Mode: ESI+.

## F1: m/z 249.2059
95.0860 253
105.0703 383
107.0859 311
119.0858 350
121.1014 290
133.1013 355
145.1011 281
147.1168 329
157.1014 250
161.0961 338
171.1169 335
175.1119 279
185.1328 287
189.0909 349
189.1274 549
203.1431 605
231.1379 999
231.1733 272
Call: Tentative composition C13H29O4+. A better scan would help confirm this. tR 485 s.

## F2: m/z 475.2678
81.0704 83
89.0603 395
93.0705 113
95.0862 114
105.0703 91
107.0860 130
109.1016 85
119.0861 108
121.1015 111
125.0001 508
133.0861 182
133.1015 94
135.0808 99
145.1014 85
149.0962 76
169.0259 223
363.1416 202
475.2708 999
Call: Small ions: 149.0962 C10H13O+, 135.0808 C9H11O+, 119.0861 C9H11+, 109.1016 C8H13+, 107.0860 C8H11+, 105.0703 C8H9+, 95.0862 C7H11+, 93.0705 C7H9+, 89.0603 C4H9O2+, 81.0704 C6H9+. tR 486 s.

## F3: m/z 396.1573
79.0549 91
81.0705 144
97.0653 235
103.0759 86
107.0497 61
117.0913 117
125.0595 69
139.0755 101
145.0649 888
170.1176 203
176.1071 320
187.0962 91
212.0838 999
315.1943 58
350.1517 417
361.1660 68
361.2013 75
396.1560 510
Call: Losses from the precursor: CH2O2 to 350.1517. Small ions: 170.1176 C9H16NO2+, 125.0595 C7H9O2+, 117.0913 C6H13O2+, 107.0497 C7H7O+, 103.0759 C5H11O2+, 97.0653 C6H9O+, 81.0705 C6H9+, 79.0549 C6H7+. Formula candidates: C20H27ClNO5+ 0.23. tR 487 s.

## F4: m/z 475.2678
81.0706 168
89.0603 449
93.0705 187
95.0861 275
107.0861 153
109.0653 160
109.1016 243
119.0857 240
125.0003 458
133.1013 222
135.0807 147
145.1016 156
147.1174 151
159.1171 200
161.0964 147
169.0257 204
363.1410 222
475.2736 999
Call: Small ions: 159.1171 C12H15+, 147.1174 C11H15+, 135.0807 C9H11O+, 119.0857 C9H11+, 109.1016 C8H13+, 109.0653 C7H9O+, 107.0861 C8H11+, 95.0861 C7H11+, 93.0705 C7H9+, 89.0603 C4H9O2+, 81.0706 C6H9+. tR 493 s.

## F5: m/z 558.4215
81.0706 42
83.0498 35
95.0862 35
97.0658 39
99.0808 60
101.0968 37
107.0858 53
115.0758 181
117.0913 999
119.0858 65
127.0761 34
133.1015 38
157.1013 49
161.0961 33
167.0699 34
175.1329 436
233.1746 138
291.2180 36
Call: [M+NH4]+ of C27H56O10; best candidate, uncertain: PPG (9), CC(O)COC(C)COC(C)COC(C)COC(C)COC(C)COC(C)COC(C)COC(C)CO. tR 493 s.
Fragment ions: 81.0706 C6H9+; 99.0808 C6H11O+; 107.0858 C8H11+; 115.0758 C6H11O2+; 117.0913 C6H13O2+; 119.0858 C9H11+; 157.1013 C12H13+; 175.1329 C9H19O3+; 233.1746 C12H25O4+
Chance of each structure for C27H56O10 [M+NH4]+: 64% PPG (9), CC(O)COC(C)COC(C)COC(C)COC(C)COC(C)COC(C)COC(C)COC(C)CO; 36% not listed

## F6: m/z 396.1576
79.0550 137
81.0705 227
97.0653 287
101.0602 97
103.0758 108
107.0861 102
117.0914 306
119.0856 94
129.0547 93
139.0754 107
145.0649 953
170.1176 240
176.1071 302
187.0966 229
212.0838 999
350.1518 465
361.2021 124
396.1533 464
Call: Small ions: 170.1176 C9H16NO2+, 129.0547 C6H9O3+, 119.0856 C9H11+, 117.0914 C6H13O2+, 107.0861 C8H11+, 103.0758 C5H11O2+, 101.0602 C5H9O2+, 97.0653 C6H9O+, 81.0705 C6H9+. Formula candidates: C20H27ClNO5+ 0.19. tR 494 s.

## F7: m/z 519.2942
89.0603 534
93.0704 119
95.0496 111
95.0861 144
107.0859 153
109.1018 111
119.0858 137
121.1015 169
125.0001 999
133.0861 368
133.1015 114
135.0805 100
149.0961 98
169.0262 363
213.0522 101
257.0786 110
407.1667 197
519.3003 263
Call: Small ions: 149.0961 C10H13O+, 135.0805 C9H11O+, 119.0858 C9H11+, 109.1018 C8H13+, 107.0859 C8H11+, 95.0861 C7H11+, 95.0496 C6H7O+, 93.0704 C7H9+, 89.0603 C4H9O2+. tR 494 s.

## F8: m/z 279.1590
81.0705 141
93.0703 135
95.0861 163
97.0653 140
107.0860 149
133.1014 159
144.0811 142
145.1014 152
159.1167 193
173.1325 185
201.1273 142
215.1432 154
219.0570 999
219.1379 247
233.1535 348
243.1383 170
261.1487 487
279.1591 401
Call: Likely formula C16H22O4 ([M+H]+, ion C16H23O4+). tR 495 s.
Fragment ions: 81.0705 C6H9+ (C10H14O4 lost); 93.0703 C7H9+ (C9H14O4 lost); 95.0861 C7H11+ (C9H12O4 lost); 97.0653 C6H9O+ (C10H14O3 lost); 107.0860 C8H11+ (C8H12O4 lost); 159.1167 C12H15+ (C4H8O4 lost); 173.1325 C13H17+ (C3H6O4 lost); 201.1273 C14H17O+ (C2H6O3 lost); 215.1432 C15H19O+ (CH2O2 + H2O lost); 219.1379 C14H19O2+ (C2H4O2 lost); 233.1535 C15H21O2+ (CH2O2 lost); 243.1383 C16H19O2+ (2 H2O lost); 261.1487 C16H21O3+ (H2O lost); 279.1591 precursor

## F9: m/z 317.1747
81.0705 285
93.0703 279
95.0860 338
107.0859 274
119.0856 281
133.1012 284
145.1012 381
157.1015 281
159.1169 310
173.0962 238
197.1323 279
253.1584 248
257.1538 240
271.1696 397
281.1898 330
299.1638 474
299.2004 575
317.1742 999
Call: Likely formula C19H24O4 ([M+H]+, ion C19H25O4+). tR 497 s.
Fragment ions: 81.0705 C6H9+; 93.0703 C7H9+; 95.0860 C7H11+; 107.0859 C8H11+; 119.0856 C9H11+ (C10H14O4 lost); 157.1015 C12H13+ (C7H12O4 lost); 159.1169 C12H15+ (C7H10O4 lost); 173.0962 C12H13O+ (C7H12O3 lost); 197.1323 C15H17+ (C4H8O4 lost); 253.1584 C18H21O+ (CH2O2 + H2O lost); 257.1538 C17H21O2+ (C2H4O2 lost); 271.1696 C18H23O2+ (CH2O2 lost); 317.1742 precursor

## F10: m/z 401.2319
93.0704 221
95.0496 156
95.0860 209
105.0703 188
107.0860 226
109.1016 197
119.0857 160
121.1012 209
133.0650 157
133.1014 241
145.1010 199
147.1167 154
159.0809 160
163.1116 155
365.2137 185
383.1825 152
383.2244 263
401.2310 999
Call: Tentative composition C24H33O5+. tR 497 s.
Fragment ions: 93.0704 C7H9+; 95.0496 C6H7O+; 95.0860 C7H11+; 105.0703 C8H9+; 107.0860 C8H11+; 109.1016 C8H13+; 119.0857 C9H11+; 133.0650 C9H9O+; 147.1167 C11H15+; 159.0809 C11H11O+; 163.1116 C11H15O+; 401.2310 precursor

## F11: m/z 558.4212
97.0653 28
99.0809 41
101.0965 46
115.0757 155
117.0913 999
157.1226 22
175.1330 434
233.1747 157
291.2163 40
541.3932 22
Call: [M+NH4]+ of C27H56O10; best candidate, uncertain: PPG (9), CC(O)COC(C)COC(C)COC(C)COC(C)COC(C)COC(C)COC(C)COC(C)CO. Likely class: Organooxygen compounds. tR 500 s.
Fragment ions: 99.0809 C6H11O+; 101.0965 C6H13O+; 115.0757 C6H11O2+; 117.0913 C6H13O2+; 175.1330 C9H19O3+; 233.1747 C12H25O4+; 291.2163 C15H31O5+
Chance of each structure for C27H56O10 [M+NH4]+: 67% PPG (9), CC(O)COC(C)COC(C)COC(C)COC(C)COC(C)COC(C)COC(C)COC(C)CO; 33% not listed

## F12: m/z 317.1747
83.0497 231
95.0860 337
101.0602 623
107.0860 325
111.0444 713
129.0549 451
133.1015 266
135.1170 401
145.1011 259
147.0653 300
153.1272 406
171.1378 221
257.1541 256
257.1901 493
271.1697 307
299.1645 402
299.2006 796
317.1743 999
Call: The ion is C19H25O4+. tR 504 s.
Fragment ions: 83.0497 C5H7O+; 95.0860 C7H11+; 101.0602 C5H9O2+; 107.0860 C8H11+; 111.0444 C6H7O2+; 129.0549 C6H9O3+ (C13H16O lost); 135.1170 C10H15+ (C9H10O4 lost); 147.0653 C6H11O4+ (C13H14 lost); 153.1272 C10H17O+ (C9H8O3 lost); 171.1378 C10H19O2+ (C9H6O2 lost); 257.1541 C17H21O2+ (C2H4O2 lost); 271.1697 C18H23O2+ (CH2O2 lost); 299.1645 C19H23O3+ (H2O lost); 317.1743 precursor

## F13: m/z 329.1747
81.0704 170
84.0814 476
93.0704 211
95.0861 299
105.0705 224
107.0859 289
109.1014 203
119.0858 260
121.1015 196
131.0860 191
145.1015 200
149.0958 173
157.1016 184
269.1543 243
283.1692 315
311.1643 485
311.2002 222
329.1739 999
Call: Losses from the precursor: H2O to 311.1643, CH2O2 to 283.1692, C2H4O2 to 269.1543. Small ions: 157.1016 C12H13+, 131.0860 C10H11+, 119.0858 C9H11+, 109.1014 C8H13+, 107.0859 C8H11+, 105.0705 C8H9+, 95.0861 C7H11+, 93.0704 C7H9+, 84.0814 C5H10N+, 81.0704 C6H9+. tR 505 s.

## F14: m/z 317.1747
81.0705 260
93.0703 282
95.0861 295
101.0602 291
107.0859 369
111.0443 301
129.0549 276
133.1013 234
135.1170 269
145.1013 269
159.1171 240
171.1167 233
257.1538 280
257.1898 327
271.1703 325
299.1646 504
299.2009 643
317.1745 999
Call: The ion is C19H25O4+. tR 509 s.
Fragment ions: 81.0705 C6H9+; 93.0703 C7H9+; 95.0861 C7H11+; 101.0602 C5H9O2+; 107.0859 C8H11+; 111.0443 C6H7O2+; 129.0549 C6H9O3+ (C13H16O lost); 135.1170 C10H15+ (C9H10O4 lost); 159.1171 C12H15+ (C7H10O4 lost); 171.1167 C13H15+ (C6H10O4 lost); 257.1538 C17H21O2+ (C2H4O2 lost); 271.1703 C18H23O2+ (CH2O2 lost); 299.1646 C19H23O3+ (H2O lost); 317.1745 precursor

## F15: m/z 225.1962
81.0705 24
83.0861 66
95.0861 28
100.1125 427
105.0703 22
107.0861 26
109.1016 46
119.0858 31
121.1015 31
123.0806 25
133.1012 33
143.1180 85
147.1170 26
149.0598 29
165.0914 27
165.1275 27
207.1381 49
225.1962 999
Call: [M+H]+ of C13H24N2O, probably Dicyclohexylurea, O=C(NC1CCCCC1)NC1CCCCC1. tR 511 s.
Fragment ions: 81.0705 C6H9+ (C7H16N2O lost); 83.0861 C6H11+ (C7H14N2O lost); 95.0861 C7H11+ (C6H14N2O lost); 100.1125 C6H14N+ (C7H11NO lost); 105.0703 C8H9+ (C5H16N2O lost); 107.0861 C8H11+ (C5H14N2O lost); 109.1016 C8H13+ (C5H12N2O lost); 119.0858 C9H11+ (C4H14N2O lost); 123.0806 C8H11O+ (C5H14N2 lost); 143.1180 C7H15N2O+ (C6H10 lost); 147.1170 C11H15+ (C2H10N2O lost); 165.1275 C11H17O+ (C2H8N2 lost); 225.1962 precursor
Chance of each structure for C13H24N2O [M+H]+: 70% Dicyclohexylurea, O=C(NC1CCCCC1)NC1CCCCC1; 30% not listed

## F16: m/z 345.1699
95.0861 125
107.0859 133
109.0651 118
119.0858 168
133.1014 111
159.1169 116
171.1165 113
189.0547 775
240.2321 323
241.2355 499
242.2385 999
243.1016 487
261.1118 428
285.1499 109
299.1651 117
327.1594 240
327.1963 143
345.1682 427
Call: The ion is C20H25O5+. tR 511 s.
Fragment ions: 95.0861 C7H11+; 107.0859 C8H11+; 109.0651 C7H9O+; 119.0858 C9H11+; 159.1169 C12H15+ (C8H10O5 lost); 171.1165 C13H15+ (C7H10O5 lost); 189.0547 C11H9O3+ (C9H16O2 lost); 243.1016 C15H15O3+ (C5H10O2 lost); 261.1118 C15H17O4+ (C5H8O lost); 285.1499 C18H21O3+ (C2H4O2 lost); 299.1651 C19H23O3+ (CH2O2 lost); 327.1594 C20H23O4+ (H2O lost); 345.1682 precursor

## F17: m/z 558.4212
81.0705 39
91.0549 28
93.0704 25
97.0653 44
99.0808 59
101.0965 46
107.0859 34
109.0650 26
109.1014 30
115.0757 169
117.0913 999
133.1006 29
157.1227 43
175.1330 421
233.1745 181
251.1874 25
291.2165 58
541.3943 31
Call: [M+NH4]+ of C27H56O10; best candidate, uncertain: PPG (9), CC(O)COC(C)COC(C)COC(C)COC(C)COC(C)COC(C)COC(C)COC(C)CO. Likely class: Organooxygen compounds. tR 512 s.
Fragment ions: 97.0653 C6H9O+; 99.0808 C6H11O+; 101.0965 C6H13O+; 115.0757 C6H11O2+; 117.0913 C6H13O2+; 157.1227 C9H17O2+; 175.1330 C9H19O3+; 233.1745 C12H25O4+; 291.2165 C15H31O5+
Chance of each structure for C27H56O10 [M+NH4]+: 65% PPG (9), CC(O)COC(C)COC(C)COC(C)COC(C)COC(C)COC(C)COC(C)COC(C)CO; 35% not listed

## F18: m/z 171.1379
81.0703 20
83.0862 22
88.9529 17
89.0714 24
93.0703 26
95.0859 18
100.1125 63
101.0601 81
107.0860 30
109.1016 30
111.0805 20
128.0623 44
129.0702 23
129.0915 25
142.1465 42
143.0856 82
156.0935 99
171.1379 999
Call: Likely formula C10H18O2 ([M+H]+, ion C10H19O2+). tR 513 s.

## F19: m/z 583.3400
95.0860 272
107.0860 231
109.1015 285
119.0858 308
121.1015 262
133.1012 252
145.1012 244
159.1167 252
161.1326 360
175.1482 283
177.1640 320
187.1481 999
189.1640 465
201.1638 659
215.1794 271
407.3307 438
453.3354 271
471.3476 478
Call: Small ions: 161.1326 C12H17+, 159.1167 C12H15+, 119.0858 C9H11+, 109.1015 C8H13+, 107.0860 C8H11+, 95.0860 C7H11+. Formula candidates: C31H52O8P+ 0.26. tR 518 s.

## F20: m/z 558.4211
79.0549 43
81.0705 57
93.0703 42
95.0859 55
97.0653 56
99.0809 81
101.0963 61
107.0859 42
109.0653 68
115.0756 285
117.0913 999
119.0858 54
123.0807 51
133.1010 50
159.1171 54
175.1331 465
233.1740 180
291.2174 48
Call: [M+NH4]+ of C27H56O10, probably PPG (9), CC(O)COC(C)COC(C)COC(C)COC(C)COC(C)COC(C)COC(C)COC(C)CO. tR 518 s.
Fragment ions: 79.0549 C6H7+; 81.0705 C6H9+; 93.0703 C7H9+; 95.0859 C7H11+; 97.0653 C6H9O+; 99.0809 C6H11O+; 101.0963 C6H13O+; 107.0859 C8H11+; 109.0653 C7H9O+; 115.0756 C6H11O2+; 117.0913 C6H13O2+; 119.0858 C9H11+; 123.0807 C8H11O+; 159.1171 C12H15+; 175.1331 C9H19O3+; 291.2174 C15H31O5+
Chance of each structure for C27H56O10 [M+NH4]+: 80% PPG (9), CC(O)COC(C)COC(C)COC(C)COC(C)COC(C)COC(C)COC(C)COC(C)CO; 20% not listed

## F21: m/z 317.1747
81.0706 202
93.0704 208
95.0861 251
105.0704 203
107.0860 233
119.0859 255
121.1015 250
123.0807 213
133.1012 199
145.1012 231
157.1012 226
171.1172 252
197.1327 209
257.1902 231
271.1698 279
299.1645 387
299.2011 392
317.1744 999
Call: Likely formula C19H24O4 ([M+H]+, ion C19H25O4+). tR 520 s.
Fragment ions: 81.0706 C6H9+; 93.0704 C7H9+; 95.0861 C7H11+; 105.0704 C8H9+; 107.0860 C8H11+; 119.0859 C9H11+ (C10H14O4 lost); 123.0807 C8H11O+ (C11H14O3 lost); 157.1012 C12H13+ (C7H12O4 lost); 171.1172 C13H15+ (C6H10O4 lost); 197.1327 C15H17+ (C4H8O4 lost); 271.1698 C18H23O2+ (CH2O2 lost); 299.1645 C19H23O3+ (H2O lost); 317.1744 precursor

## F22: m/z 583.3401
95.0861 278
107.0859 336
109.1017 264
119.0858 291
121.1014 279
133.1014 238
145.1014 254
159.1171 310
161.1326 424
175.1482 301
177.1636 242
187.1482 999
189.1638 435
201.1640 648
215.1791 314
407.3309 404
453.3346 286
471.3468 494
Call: Small ions: 161.1326 C12H17+, 159.1171 C12H15+, 119.0858 C9H11+, 109.1017 C8H13+, 107.0859 C8H11+, 95.0861 C7H11+. tR 524 s.

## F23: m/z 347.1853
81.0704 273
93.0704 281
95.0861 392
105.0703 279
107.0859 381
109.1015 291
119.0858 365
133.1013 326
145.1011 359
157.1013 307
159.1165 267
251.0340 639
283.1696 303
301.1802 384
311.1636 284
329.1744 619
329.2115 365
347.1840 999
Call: The ion is C20H27O5+. tR 525 s.
Fragment ions: 81.0704 C6H9+; 93.0704 C7H9+; 95.0861 C7H11+; 105.0703 C8H9+; 107.0859 C8H11+; 109.1015 C8H13+; 119.0858 C9H11+; 157.1013 C12H13+ (C8H14O5 lost); 159.1165 C12H15+ (C8H12O5 lost); 283.1696 C19H23O2+ (CH2O2 + H2O lost); 301.1802 C19H25O3+ (CH2O2 lost); 329.1744 C20H25O4+ (H2O lost); 347.1840 precursor

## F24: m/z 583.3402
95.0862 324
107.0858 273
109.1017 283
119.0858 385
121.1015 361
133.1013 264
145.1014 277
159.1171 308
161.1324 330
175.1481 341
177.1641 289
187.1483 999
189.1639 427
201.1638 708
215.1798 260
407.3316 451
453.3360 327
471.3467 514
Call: Small ions: 161.1324 C12H17+, 159.1171 C12H15+, 119.0858 C9H11+, 109.1017 C8H13+, 107.0858 C8H11+, 95.0862 C7H11+. Formula candidates: C31H52O8P+ 0.14. tR 532 s.

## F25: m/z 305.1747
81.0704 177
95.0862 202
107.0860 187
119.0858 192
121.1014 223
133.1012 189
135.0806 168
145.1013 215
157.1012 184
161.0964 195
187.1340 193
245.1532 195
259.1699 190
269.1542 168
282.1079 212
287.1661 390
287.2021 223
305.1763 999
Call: The ion is C18H25O4+. tR 535 s.
Fragment ions: 81.0704 C6H9+; 95.0862 C7H11+; 107.0860 C8H11+ (C10H14O4 lost); 119.0858 C9H11+ (C9H14O4 lost); 135.0806 C9H11O+ (C9H14O3 lost); 157.1012 C12H13+ (C6H12O4 lost); 161.0964 C11H13O+ (C7H12O3 lost); 187.1340 C10H19O3+ (C8H6O lost); 245.1532 C16H21O2+ (C2H4O2 lost); 259.1699 C17H23O2+ (CH2O2 lost); 269.1542 C18H21O2+ (2 H2O lost); 305.1763 precursor

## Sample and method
Source given for the study: environmental samples
Mass spectrometer: Q Exactive
Preparation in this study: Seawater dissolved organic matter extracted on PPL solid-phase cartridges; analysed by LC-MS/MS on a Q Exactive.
Extract: PPL solid phase extraction
Material: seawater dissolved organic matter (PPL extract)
Setting: coastal survey (MBHUI)
Project: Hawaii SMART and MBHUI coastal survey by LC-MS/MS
Tags: DOM, Hawaii, Non-targeted LC-MS/MS
